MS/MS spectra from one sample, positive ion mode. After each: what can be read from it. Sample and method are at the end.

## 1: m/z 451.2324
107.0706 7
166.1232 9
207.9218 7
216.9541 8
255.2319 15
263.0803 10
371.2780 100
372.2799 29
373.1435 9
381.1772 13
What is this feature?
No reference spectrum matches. No confident formula. Fragments with one fitting formula: 166.1232 C10H16NO+, 107.0706 C4H11O3+. Retention time: 339 s.

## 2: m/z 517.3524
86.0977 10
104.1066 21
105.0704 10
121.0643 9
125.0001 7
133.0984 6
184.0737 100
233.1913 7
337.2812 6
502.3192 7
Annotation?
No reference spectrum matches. No confident formula. Fragments with one fitting formula: 105.0704 C8H9+, 104.1066 C5H14NO+. Often a marker: 104.1066 (choline); isomers are possible. Retention time: 358 s.

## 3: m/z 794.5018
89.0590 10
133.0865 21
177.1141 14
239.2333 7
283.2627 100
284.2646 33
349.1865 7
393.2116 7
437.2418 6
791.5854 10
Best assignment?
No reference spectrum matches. No confident formula. Fragments with one fitting formula: 133.0865 C6H13O3+, 89.0590 C4H9O2+. Often a marker: 133.0865 (polyethylene glycol unit); isomers are possible. Retention time: 408 s.

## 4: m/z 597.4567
89.0604 17 C4H9O2+
133.0865 13 C6H13O3+
135.1177 12 C10H15+
227.1276 9 C12H19O4+
255.2315 100 C16H31O2+
256.2350 20
283.2654 12
284.2644 11
337.2821 10
515.3920 15 C29H55O7+
Best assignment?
Tentative composition C31H65O10+. This spectrum alone may not be enough to confirm it. Retention time: 412 s.
Structure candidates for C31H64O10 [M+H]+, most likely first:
- CCCCOC(C)COC(C)COC(C)COC(C)COC(C)COC(C)COC(C)COC(C)COC(C)CO: 0.09
- CCCCOCC(C)OCC(C)OCC(C)OCC(C)OCC(C)OCC(C)OCC(C)OCC(C)OCC(C)O: 0.08
- other: 0.83

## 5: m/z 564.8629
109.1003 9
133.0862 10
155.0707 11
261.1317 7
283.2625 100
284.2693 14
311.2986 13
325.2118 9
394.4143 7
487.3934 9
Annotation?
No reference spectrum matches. No confident formula. Fragments with one fitting formula: 155.0707 C8H11O3+. Retention time: 435 s.

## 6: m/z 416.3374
85.1019 12 C6H13+
97.0640 100 C6H9O+
109.1014 16 C8H13+
123.0853 11
125.0583 46
126.0624 12
143.0710 25 C7H11O3+
173.1292 10
223.0921 9
239.2368 23 C16H31O+
What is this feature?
Tentative composition C23H46NO5+. Retention time: 459 s.

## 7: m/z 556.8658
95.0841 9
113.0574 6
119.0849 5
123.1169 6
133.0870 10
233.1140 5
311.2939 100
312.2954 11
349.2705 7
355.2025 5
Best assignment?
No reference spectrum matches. No confident formula. Fragments with one fitting formula: 133.0870 C6H13O3+, 123.1169 C9H15+, 119.0849 C9H11+. Retention time: 469 s.

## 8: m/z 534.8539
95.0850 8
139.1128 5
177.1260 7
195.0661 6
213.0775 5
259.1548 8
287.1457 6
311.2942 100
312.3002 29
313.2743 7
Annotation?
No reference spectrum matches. No confident formula. Fragments with one fitting formula: 139.1128 C9H15O+, 95.0850 C7H11+. Retention time: 470 s.

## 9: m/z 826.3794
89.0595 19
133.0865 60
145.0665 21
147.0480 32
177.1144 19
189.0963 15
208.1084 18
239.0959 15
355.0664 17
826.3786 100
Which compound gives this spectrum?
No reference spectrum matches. No confident formula. Fragments with one fitting formula: 133.0865 C6H13O3+, 89.0595 C4H9O2+. Often a marker: 133.0865 (polyethylene glycol unit), 89.0595 (polyethylene glycol unit); isomers are possible. Retention time: 540 s.

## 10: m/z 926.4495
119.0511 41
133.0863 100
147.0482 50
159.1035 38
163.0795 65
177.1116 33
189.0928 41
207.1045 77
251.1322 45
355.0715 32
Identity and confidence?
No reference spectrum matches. No confident formula. Fragments with one fitting formula: 133.0863 C6H13O3+. Often a marker: 133.0863 (polyethylene glycol unit); isomers are possible. Retention time: 563 s.

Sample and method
Organism: Homo sapiens
Mass spectrometer: maXis
Time: lab visit
Clinical group: transplant recipients, chronic illness
Method: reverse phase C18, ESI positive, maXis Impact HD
Material: hand skin swab
Treatment: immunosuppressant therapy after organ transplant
Extract: methanol 100%
Side: Right
Data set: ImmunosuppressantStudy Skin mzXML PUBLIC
